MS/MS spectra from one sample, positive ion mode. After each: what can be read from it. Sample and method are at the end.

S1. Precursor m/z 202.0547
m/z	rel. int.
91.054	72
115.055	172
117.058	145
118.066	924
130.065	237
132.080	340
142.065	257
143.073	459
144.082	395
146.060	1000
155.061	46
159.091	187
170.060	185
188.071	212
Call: Low-mass fragments fit 130.065 C9H8N+, 91.054 C7H7+. No formula scored well. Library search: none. Eluted at 55 s.

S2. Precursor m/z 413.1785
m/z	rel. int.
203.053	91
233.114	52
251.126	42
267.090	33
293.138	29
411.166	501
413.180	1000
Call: Likely formula C18H30O9 ([M+Na]+, ion C18H30NaO9+). Eluted at 189 s.

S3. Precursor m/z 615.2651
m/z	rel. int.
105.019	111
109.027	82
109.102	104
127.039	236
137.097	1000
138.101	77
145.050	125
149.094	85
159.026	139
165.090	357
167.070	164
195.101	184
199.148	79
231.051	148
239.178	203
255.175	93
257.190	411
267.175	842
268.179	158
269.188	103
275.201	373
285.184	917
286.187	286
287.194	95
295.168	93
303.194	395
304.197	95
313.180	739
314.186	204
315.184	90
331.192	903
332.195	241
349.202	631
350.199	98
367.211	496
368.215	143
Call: Likely formula C29H42O14 ([M+H]+, ion C29H43O14+). (p = 0.79). Eluted at 250 s.
Annotated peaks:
105.019 C3H5O4+
109.102 C8H13+
127.039 C6H7O3+
137.097 C9H13O+
145.050 C6H9O4+
167.070 C9H11O3+
195.101 C11H15O3+
199.148 C15H19+
231.051 C9H11O7+
255.175 C18H23O+
257.190 C18H25O+
267.175 C19H23O+
275.201 C18H27O2+
313.180 C20H25O3+
331.192 C20H27O4+
349.202 C20H29O5+
367.211 C20H31O6+

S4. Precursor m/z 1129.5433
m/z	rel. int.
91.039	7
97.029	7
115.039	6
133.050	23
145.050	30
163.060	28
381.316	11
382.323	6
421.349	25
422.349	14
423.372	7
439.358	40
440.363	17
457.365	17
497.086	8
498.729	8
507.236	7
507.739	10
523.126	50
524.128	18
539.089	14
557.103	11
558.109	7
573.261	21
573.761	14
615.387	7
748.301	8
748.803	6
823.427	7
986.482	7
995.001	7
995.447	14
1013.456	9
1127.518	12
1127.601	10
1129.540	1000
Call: Ion formula probably C55H85O24+. Eluted at 286 s.

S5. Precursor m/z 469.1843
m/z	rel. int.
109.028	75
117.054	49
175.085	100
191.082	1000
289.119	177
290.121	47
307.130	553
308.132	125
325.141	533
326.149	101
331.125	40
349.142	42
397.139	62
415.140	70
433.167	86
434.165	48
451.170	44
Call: Ion formula probably C21H29N2O10+. (p = 0.85). Eluted at 228 s.
Annotated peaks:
109.028 C6H5O2+
117.054 C5H9O3+
191.082 C10H11N2O2+
289.119 C15H17N2O4+
307.130 C15H19N2O5+
325.141 C15H21N2O6+
326.149 C15H22N2O6+•
349.142 C17H21N2O6+
397.139 C21H21N2O6+ (H8O4 lost)
451.170 C21H27N2O9+ (H2O lost)

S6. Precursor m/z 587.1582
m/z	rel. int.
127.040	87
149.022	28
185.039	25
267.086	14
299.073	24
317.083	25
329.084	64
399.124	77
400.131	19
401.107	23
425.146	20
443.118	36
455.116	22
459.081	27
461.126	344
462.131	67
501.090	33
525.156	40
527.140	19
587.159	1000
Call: [M+Na]+ of C23H32O16; a weak lead is Cc1occc(=O)c1OC1OC(COC(=O)CC(C)(O)CC(=O)O)C(O)C(O)C1OC1OCC(O)(CO)C1O or something close to it. Class: Saccharolipids. (p = 0.66). Eluted at 189 s.
Annotated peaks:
127.040 C6H7O3+
267.086 C13H15O6+
299.073 C11H16NaO8+
317.083 C20H13O4+
329.084 C12H18NaO9+
425.146 C20H25O10+
455.116 C18H24NaO12+
459.081 C18H19O14+
461.126 C17H26NaO13+
527.140 C21H28NaO14+ (C2H4O2 lost)
587.159 C23H32NaO16+ (precursor)
Structure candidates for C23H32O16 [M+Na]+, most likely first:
Cc1occc(=O)c1OC1OC(COC(=O)CC(C)(O)CC(=O)O)C(O)C(O)C1OC1OCC(O)(CO)C1O: 0.66
other: 0.34

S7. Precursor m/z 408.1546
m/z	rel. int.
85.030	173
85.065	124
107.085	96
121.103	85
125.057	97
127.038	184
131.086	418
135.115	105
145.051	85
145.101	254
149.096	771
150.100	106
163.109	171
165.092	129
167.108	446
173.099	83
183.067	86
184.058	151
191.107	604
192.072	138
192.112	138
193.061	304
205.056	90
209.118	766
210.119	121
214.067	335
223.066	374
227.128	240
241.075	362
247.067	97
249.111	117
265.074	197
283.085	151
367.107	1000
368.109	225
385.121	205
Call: Low-mass fragments fit 167.108 C10H15O2+, 165.092 C10H13O2+, 145.101 C11H13+, 145.051 C7H5N4+, 131.086 C10H11+, 107.085 C8H11+, 85.065 C5H9O+. No formula scored well. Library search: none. Eluted at 193 s.

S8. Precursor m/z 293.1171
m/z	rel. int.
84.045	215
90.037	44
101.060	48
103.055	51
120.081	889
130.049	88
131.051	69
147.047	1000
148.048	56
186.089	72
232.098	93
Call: Low-mass fragments fit 120.081 C8H10N+, 103.055 C8H7+, 84.045 C4H6NO+. Tentative formulas, best first: C11H21N2O5S+ (83% of fragment height). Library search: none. Eluted at 93 s.

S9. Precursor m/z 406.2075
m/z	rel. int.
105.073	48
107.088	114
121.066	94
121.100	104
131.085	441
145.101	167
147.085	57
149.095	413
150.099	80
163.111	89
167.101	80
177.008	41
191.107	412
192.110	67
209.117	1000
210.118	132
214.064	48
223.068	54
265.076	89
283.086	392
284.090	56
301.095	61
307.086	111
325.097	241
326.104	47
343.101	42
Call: Ion formula probably C18H32NO9+. Another ion of the same compound would help confirm this. Eluted at 182 s.

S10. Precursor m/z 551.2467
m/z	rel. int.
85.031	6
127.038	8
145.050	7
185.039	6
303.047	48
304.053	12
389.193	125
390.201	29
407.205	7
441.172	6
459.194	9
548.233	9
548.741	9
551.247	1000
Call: Likely formula C26H40O11 ([M+Na]+, ion C26H40NaO11+). (p = 0.85). Eluted at 236 s.
Annotated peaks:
145.050 C6H9O4+
303.047 C13H12NaO7+
389.193 C20H30NaO6+
390.201 C20H31NaO6+•
407.205 C20H32NaO7+
551.247 C26H40NaO11+ (precursor)

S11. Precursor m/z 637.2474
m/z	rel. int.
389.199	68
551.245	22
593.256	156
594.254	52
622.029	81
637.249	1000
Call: The ion is C29H42NaO14+. Another ion of the same compound would help confirm this. Eluted at 251 s.

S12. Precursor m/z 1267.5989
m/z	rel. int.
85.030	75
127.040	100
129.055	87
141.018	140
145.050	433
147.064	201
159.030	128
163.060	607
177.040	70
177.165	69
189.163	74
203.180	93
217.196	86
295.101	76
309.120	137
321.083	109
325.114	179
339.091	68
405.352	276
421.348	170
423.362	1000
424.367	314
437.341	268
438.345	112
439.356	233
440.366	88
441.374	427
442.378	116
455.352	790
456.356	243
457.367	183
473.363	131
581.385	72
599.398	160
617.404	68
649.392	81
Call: [M+H]+ of C59H94O29; a weak lead is dianversicoside G, CC1(C)CCC2(C(=O)OC3OC(COC4OC(CO)C(O)C(O)C4OC4OC(CO)C(O)C(O)C4O)C(O)C(OC4OC(CO)C(O)C(O)C4O)C3O)CCC3(C)C(=CCC4C5(C)CCC(OC6OCC(O)C(O)C6O)C(C)(C(=O)O)C5CCC43C)C2C1 or something close to it. Class: Prenol lipids. (p = 0.69). Eluted at 264 s.
Annotated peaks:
127.040 C6H7O3+
129.055 C6H9O3+
141.018 C6H5O4+
145.050 C6H9O4+
159.030 C6H7O5+
163.060 C6H11O5+
177.040 C6H9O6+
177.165 C13H21+
189.163 C14H21+
203.180 C15H23+
217.196 C16H25+
309.120 C12H21O9+
321.083 C12H17O10+
325.114 C12H21O10+
405.352 C30H45+
421.348 C30H45O+
423.362 C30H47O+
437.341 C30H45O2+
441.374 C30H49O2+
455.352 C30H47O3+
457.367 C30H49O3+
473.363 C30H49O4+

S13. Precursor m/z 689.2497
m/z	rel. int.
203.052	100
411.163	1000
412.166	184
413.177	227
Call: Tentative formulas, best first: C40H37N2O9+ (100% of fragment height); C38H38N2NaO9+ (100% of fragment height). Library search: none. Eluted at 183 s.

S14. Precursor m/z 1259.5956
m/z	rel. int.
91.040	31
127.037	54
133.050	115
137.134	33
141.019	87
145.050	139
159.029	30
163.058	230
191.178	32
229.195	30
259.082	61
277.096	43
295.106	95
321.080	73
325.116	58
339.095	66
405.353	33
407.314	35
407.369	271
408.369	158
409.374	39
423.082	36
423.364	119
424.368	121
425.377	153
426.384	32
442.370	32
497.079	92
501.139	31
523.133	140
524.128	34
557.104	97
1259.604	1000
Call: Ion formula probably C60H83N12O18+. (p = 0.76). Eluted at 277 s.
Annotated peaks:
91.040 C3H7O3+
133.050 C5H9O4+
137.134 C10H17+
141.019 C6H5O4+
145.050 C6H9O4+
159.029 C6H7O5+
405.353 C30H45+
407.369 C30H47+
408.369 C18H46N7O3+
423.364 C30H47O+
425.377 C25H49N2O3+
426.384 C28H48N3+
442.370 C29H48NO2+
1259.604 C60H83N12O18+ (precursor)

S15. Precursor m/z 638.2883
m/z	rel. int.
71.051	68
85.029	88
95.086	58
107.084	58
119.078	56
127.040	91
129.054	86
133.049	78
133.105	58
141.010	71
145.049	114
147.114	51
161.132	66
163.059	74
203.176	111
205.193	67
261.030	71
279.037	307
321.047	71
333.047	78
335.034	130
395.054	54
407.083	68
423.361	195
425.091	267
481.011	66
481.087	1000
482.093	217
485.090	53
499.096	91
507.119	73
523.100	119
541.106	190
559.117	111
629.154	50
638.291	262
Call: Low-mass fragments fit 161.132 C12H17+, 95.086 C7H11+, 85.029 C4H5O2+. No formula scored well. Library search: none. Eluted at 273 s.

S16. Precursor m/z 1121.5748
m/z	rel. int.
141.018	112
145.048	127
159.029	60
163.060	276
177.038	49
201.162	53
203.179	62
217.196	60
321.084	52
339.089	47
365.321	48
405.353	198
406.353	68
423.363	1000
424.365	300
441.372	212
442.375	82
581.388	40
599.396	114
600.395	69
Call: [M+H]+ of C54H88O24; a weak lead is Camellioside D, CC1(C)CCC2(CO)C(O)CC3(C)C(=CCC4C5(C)CCC(OC6OC(C(=O)O)C(O)C(OC7OC(CO)C(O)C(O)C7OC7OC(CO)C(O)C(O)C7O)C6OC6OC(CO)C(O)C(O)C6O)C(C)(C)C5CCC43C)C2C1 or something close to it. Class: Prenol lipids. (p = 0.52). Eluted at 284 s.
Annotated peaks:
141.018 C6H5O4+
159.029 C6H7O5+
163.060 C6H11O5+
217.196 C16H25+
321.084 C12H17O10+
339.089 C19H15O6+
365.321 C27H41+
405.353 C30H45+
423.363 C30H47O+
441.372 C30H49O2+
Structure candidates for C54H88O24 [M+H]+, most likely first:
Camellioside D, CC1(C)CCC2(CO)C(O)CC3(C)C(=CCC4C5(C)CCC(OC6OC(C(=O)O)C(O)C(OC7OC(CO)C(O)C(O)C7OC7OC(CO)C(O)C(O)C7O)C6OC6OC(CO)C(O)C(O)C6O)C(C)(C)C5CCC43C)C2C1: 0.07
CC1(C)CC(OC2OC(CO)C(O)C(O)C2O)C2(C)CCC3(C)C(=CCC4C5(C)CCC(OC6OC(C(=O)O)C(O)C(O)C6OC6OC(CO)C(O)C(O)C6OC6OC(CO)C(O)C(O)C6O)C(C)(CO)C5CCC43C)C2C1 (in silico): 0.03
other: 0.90

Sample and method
Source given for the study: food metagenome
Acquired on: maXis
Material: Beans_dry_cooked_NS_as_to_type_and_as_to_fat_added_in_cooking
Extract: ethanol-water (19:1)
Method: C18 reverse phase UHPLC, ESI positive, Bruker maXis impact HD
Setting: solid material, frozen
Food category: food_source_plant
Title: GFOP - Food - Beverage - Data set 1
Keywords: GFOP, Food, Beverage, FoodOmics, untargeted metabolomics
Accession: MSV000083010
